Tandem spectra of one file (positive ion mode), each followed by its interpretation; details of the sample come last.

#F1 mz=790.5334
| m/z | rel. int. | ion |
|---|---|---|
| 91.0541 | 27 | C7H7+ |
| 93.0699 | 21 | C7H9+ |
| 95.0854 | 21 | C7H11+ |
| 105.0695 | 19 | C8H9+ |
| 117.0696 | 27 | C9H9+ |
| 119.0852 | 28 | C9H11+ |
| 129.0700 | 23 | C10H9+ |
| 131.0851 | 28 | C10H11+ |
| 133.1012 | 18 | C10H13+ |
| 143.0849 | 23 | C11H11+ |
| 157.1016 | 18 | C12H13+ |
| 184.0730 | 70 | C5H15NO4P+ |
| 267.2100 | 27 | C20H27+ |
| 294.3161 | 24 | C20H40N+ |
| 309.2209 | 32 | C22H29O+ |
| 341.3039 | 100 | C21H41O3+ |
| 365.2466 | 48 | C25H33O2+ |
| 395.3156 | 20 | C24H43O4+ |
| 399.2528 | 21 | C25H35O4+ |
| 631.4661 | 21 | C35H68O7P+ |
| 649.5209 | 85 | C43H69O4+ |
| 790.5316 | 41 | C45H77NO8P+ precursor |
-> Tentative composition C45H77NO8P+. (p = 0.86). RT 46.3 min.

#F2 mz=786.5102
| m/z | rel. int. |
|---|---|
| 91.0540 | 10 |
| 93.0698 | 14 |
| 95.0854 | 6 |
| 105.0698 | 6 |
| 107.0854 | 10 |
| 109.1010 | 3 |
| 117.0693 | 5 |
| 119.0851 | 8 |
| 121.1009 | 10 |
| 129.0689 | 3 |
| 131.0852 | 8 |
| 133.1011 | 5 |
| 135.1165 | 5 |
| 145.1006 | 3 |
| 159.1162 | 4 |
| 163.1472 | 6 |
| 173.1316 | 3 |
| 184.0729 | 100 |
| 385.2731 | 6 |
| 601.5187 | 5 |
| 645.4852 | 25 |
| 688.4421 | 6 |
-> By mass alone: 163.1472 C12H19+, 135.1165 C10H15+, 131.0852 C10H11+, 121.1009 C9H13+, 119.0851 C9H11+, 117.0693 C9H9+, 107.0854 C8H11+, 105.0698 C8H9+, 95.0854 C7H11+, 93.0698 C7H9+, 91.0540 C7H7+. No confident formula. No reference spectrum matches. RT 46.4 min.

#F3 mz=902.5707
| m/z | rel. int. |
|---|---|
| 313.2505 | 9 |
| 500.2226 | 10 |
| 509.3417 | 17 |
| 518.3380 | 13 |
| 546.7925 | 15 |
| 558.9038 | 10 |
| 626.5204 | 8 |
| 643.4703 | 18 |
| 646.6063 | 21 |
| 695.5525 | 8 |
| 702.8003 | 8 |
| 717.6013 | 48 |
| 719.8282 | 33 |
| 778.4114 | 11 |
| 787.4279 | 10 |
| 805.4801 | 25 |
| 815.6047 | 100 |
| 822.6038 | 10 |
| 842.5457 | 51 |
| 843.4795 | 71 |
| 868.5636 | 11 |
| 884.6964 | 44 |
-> Tentative composition C47H85NO13P+. Another ion of the same compound would help confirm this. RT 46.6 min.

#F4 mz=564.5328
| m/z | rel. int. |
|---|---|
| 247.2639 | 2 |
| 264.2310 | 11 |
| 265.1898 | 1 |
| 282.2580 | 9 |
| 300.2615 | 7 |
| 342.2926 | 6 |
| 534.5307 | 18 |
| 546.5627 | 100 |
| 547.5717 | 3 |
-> The ion is C36H70NO3+. This scan alone may not settle the call. Much of the strong signal is not assigned to this ion. RT 46.7 min.

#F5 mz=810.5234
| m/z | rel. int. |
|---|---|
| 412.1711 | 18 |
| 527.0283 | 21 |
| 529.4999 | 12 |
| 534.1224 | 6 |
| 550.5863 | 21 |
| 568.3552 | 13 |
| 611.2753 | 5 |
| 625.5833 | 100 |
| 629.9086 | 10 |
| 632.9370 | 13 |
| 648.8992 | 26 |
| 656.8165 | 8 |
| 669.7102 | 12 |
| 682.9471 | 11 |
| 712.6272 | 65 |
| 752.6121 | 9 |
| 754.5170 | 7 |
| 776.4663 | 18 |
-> The ion is C44H77NO10P+. This scan alone may not settle the call. RT 46.7 min.

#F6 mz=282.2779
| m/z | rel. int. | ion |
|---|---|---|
| 95.0855 | 10 | C7H11+ |
| 97.1011 | 16 | C7H13+ |
| 100.0756 | 7 | C5H10NO+ |
| 109.1011 | 8 | C8H13+ |
| 111.0804 | 6 | C7H11O+ |
| 111.1168 | 11 | C8H15+ |
| 114.0912 | 11 | C6H12NO+ |
| 121.1011 | 8 | C9H13+ |
| 123.1167 | 5 | C9H15+ |
| 125.0959 | 5 | C8H13O+ |
| 128.1068 | 9 | C7H14NO+ |
| 135.1167 | 13 | C10H15+ |
| 139.1115 | 5 | C9H15O+ |
| 142.1224 | 6 | C8H16NO+ |
| 149.1323 | 12 | C11H17+ |
| 156.1382 | 5 | C9H18NO+ |
| 163.1479 | 8 |  |
| 177.1636 | 5 |  |
| 191.1791 | 4 |  |
| 247.2417 | 36 | C18H31+ (H2O + NH3 lost) |
| 265.2523 | 32 | C18H33O+ (NH3 lost) |
| 282.2788 | 100 | C18H36NO+ precursor |
-> Tentatively the lipid FA 18:1 amide (C18H35NO, [M+H]+). (p = 0.53). RT 46.8 min.

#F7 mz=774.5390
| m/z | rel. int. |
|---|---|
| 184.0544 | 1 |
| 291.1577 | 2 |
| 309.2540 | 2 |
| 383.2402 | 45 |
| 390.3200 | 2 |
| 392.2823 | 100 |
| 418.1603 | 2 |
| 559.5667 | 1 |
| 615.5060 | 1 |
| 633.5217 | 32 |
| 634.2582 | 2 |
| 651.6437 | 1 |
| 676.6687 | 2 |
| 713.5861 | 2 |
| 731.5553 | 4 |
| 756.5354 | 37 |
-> Tentative composition C45H77NO7P+. This scan alone may not settle the call. RT 46.9 min.

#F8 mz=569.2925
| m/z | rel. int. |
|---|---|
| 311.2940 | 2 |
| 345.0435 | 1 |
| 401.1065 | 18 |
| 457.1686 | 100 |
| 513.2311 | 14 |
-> Precursor loses C4H8 to 513.2311. Candidate ion formulas, none certain: C29H45O11+ 0.81. The first would be C29H44O11 as [M+H]+. Under C29H45O11+: peaks explained: 513.2311 C25H37O11+, 457.1686 C21H29O11+, 401.1065 C17H21O11+. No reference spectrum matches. RT 46.9 min.

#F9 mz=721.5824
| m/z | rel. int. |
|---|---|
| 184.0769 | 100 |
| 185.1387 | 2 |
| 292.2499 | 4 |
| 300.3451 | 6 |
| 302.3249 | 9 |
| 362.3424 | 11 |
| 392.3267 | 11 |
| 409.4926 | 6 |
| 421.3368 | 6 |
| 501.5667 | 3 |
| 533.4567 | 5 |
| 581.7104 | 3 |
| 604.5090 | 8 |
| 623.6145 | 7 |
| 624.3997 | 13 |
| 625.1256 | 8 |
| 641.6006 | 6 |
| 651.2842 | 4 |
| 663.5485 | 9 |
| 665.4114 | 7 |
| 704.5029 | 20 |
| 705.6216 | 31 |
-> Tentative composition C39H82N2O7P+. RT 46.9 min.

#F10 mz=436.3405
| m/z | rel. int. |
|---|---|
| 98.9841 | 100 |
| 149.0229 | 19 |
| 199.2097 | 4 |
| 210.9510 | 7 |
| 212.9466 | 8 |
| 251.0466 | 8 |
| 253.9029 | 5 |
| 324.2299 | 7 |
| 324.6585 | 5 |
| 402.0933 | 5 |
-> Tentative composition C26H46NO4+. Much of the strong signal is not assigned to this ion. RT 47.0 min.

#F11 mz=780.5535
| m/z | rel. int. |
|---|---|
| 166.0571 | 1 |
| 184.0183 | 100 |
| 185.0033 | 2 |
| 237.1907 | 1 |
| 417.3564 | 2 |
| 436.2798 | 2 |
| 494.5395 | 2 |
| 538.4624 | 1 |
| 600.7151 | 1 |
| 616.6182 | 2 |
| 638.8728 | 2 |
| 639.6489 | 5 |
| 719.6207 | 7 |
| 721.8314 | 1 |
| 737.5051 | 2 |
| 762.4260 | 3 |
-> Tentative composition C44H79NO8P+. This scan alone may not settle the call. Much of the strong signal is not assigned to this ion. RT 47.1 min.

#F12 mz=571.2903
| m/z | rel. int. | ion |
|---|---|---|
| 347.0406 | 10 | C11H18NaO7P2+ |
| 401.1074 | 1 |  |
| 402.1090 | 6 |  |
| 403.1033 | 54 | C15H26NaO7P2+ |
| 458.1718 | 8 |  |
| 459.1661 | 100 | C19H34NaO7P2+ |
| 515.2295 | 3 |  |
-> Tentatively Belfosdil, CCCCOP(=O)(CC(CCOc1ccccc1)CP(=O)(OCCCC)OCCCC)OCCCC (C27H50O7P2, [M+Na]+). Likely class: Organic phosphonic acids and derivatives. (p = 0.57). RT 47.1 min.
Ranked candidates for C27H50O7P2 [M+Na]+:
Belfosdil, CCCCOP(=O)(CC(CCOc1ccccc1)CP(=O)(OCCCC)OCCCC)OCCCC, p=0.57
not listed, p=0.43

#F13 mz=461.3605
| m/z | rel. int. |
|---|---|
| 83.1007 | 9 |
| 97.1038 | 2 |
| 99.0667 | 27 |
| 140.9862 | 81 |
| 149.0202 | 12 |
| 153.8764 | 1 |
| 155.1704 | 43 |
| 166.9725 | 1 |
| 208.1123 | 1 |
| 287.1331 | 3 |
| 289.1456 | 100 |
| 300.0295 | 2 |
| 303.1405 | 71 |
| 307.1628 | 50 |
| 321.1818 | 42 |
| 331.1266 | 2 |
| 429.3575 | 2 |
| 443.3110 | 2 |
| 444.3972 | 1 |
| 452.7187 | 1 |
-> Tentative composition C29H49O4+. Another ion of the same compound would help confirm this. Much of the strong signal is not assigned to this ion. RT 47.1 min.

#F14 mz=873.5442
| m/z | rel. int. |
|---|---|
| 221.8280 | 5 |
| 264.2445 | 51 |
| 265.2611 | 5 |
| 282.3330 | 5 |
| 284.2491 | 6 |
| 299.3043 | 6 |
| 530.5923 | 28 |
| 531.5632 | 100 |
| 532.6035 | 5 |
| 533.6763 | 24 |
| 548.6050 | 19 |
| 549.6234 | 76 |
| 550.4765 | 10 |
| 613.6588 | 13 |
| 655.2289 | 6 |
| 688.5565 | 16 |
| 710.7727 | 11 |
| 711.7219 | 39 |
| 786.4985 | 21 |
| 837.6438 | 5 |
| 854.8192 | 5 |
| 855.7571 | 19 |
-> Tentative composition C46H82O13P+. This scan alone may not settle the call. RT 47.1 min.

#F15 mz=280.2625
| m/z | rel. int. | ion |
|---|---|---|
| 95.0854 | 23 | C7H11+ |
| 97.1011 | 11 | C7H13+ |
| 109.1010 | 24 | C8H13+ |
| 114.0912 | 13 | C6H12NO+ |
| 121.1010 | 10 | C9H13+ |
| 123.1166 | 16 | C9H15+ |
| 128.1068 | 11 | C7H14NO+ |
| 133.1010 | 10 | C10H13+ |
| 135.1166 | 11 | C10H15+ |
| 137.1322 | 11 | C10H17+ |
| 147.1166 | 11 | C11H15+ |
| 149.1323 | 14 | C11H17+ |
| 151.1479 | 11 | C11H19+ |
| 156.1380 | 8 | C9H18NO+ |
| 161.1322 | 12 |  |
| 163.1478 | 12 | C12H19+ |
| 165.1634 | 12 | C12H21+ |
| 175.1477 | 10 |  |
| 179.1790 | 10 | C13H23+ |
| 245.2259 | 79 | C18H29+ (H2O + NH3 lost) |
| 263.2366 | 100 | C18H31O+ (NH3 lost) |
| 280.2629 | 100 | C18H34NO+ precursor |
-> Probably FA 18:2 amide, C18H33NO, as [M+H]+. (p = 0.85). RT 47.2 min.

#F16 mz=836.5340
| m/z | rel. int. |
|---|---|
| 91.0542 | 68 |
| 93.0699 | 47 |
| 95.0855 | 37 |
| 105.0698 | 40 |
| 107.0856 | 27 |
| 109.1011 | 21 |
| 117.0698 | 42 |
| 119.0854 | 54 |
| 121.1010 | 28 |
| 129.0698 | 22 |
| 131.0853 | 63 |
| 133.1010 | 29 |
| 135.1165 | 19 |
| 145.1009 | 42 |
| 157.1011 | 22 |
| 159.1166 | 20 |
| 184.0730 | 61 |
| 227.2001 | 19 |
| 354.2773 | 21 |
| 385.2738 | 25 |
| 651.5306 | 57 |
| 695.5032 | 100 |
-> By mass alone: 159.1166 C12H15+, 157.1011 C12H13+, 145.1009 C11H13+, 135.1165 C10H15+, 133.1010 C10H13+, 131.0853 C10H11+, 129.0698 C10H9+, 121.1010 C9H13+, 119.0854 C9H11+, 117.0698 C9H9+, 109.1011 C8H13+, 107.0856 C8H11+, 105.0698 C8H9+, 95.0855 C7H11+, 93.0699 C7H9+, 91.0542 C7H7+. No confident formula. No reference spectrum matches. RT 47.2 min.

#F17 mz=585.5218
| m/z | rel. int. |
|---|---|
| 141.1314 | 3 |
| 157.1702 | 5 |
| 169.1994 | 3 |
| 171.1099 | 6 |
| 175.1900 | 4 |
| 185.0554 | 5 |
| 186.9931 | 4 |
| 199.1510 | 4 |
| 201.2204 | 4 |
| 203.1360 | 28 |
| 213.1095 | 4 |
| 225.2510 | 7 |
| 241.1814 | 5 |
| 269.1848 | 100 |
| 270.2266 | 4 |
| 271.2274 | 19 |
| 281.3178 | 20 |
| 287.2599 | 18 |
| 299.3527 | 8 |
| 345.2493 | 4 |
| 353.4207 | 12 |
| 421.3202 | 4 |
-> Tentative composition C39H69O3+. This scan alone may not settle the call. Much of the strong signal is not assigned to this ion. RT 47.3 min.

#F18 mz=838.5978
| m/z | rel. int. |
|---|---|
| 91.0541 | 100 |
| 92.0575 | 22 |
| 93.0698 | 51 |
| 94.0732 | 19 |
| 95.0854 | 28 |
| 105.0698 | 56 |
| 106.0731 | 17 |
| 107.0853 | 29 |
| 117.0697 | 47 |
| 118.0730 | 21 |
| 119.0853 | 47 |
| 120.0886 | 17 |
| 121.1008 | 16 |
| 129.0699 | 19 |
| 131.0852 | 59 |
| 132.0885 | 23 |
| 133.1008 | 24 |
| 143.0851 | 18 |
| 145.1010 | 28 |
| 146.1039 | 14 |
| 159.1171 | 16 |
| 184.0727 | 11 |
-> By mass alone: 159.1171 C12H15+, 145.1010 C11H13+, 143.0851 C11H11+, 133.1008 C10H13+, 131.0852 C10H11+, 129.0699 C10H9+, 121.1008 C9H13+, 119.0853 C9H11+, 117.0697 C9H9+, 107.0853 C8H11+, 105.0698 C8H9+, 95.0854 C7H11+, 93.0698 C7H9+, 91.0541 C7H7+. No confident formula. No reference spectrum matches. RT 47.4 min.

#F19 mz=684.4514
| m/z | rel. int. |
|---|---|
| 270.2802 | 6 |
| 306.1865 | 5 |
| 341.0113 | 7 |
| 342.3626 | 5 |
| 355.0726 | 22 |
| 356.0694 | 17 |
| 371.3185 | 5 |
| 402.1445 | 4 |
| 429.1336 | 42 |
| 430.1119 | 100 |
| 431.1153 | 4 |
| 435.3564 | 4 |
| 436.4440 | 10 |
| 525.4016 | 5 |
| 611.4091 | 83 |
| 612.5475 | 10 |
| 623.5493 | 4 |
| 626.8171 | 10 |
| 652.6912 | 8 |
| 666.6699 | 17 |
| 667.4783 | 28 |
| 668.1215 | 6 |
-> Reads as siloxane background ion. This scan alone may not settle the call. (p = 0.93). RT 47.4 min.

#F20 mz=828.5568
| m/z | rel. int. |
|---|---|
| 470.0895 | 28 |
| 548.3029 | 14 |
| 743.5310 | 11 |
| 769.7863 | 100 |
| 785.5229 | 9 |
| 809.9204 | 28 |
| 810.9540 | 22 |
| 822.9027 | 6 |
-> Tentative composition C41H83NO13P+. Much of the strong signal is not assigned to this ion. RT 47.5 min.

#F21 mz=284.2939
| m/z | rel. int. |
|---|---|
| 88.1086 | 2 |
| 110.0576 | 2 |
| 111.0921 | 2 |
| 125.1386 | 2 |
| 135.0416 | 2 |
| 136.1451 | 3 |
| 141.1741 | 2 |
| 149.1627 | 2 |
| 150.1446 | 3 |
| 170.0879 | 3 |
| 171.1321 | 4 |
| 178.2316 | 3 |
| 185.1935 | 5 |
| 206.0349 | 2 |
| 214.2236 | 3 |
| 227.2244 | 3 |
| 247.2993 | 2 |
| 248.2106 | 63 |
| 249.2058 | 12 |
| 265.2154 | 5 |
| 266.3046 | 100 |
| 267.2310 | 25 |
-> Tentative composition C18H38NO+. RT 47.6 min.

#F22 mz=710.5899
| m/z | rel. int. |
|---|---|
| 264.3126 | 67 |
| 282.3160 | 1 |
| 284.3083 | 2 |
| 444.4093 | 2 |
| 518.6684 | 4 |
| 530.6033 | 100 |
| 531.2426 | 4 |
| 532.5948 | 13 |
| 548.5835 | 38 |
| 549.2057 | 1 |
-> The ion is C42H80NO7+. This scan alone may not settle the call. RT 47.6 min.

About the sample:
Species: Mus musculus
Acquired on: LTQ Orbitrap Velos
Preparation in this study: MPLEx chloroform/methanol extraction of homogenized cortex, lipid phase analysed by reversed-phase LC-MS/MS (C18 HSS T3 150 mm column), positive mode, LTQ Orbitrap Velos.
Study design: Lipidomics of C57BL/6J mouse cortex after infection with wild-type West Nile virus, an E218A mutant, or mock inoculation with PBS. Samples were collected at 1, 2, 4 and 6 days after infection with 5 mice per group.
This injection: extract: MPLEx chloroform/methanol, lipid phase; strain: C57BL/6J; time: 2 days; treatment: wild-type West Nile virus; method: LC-MS/MS lipidomics, positive mode, C18 150 mm; material: brain cortex
Project: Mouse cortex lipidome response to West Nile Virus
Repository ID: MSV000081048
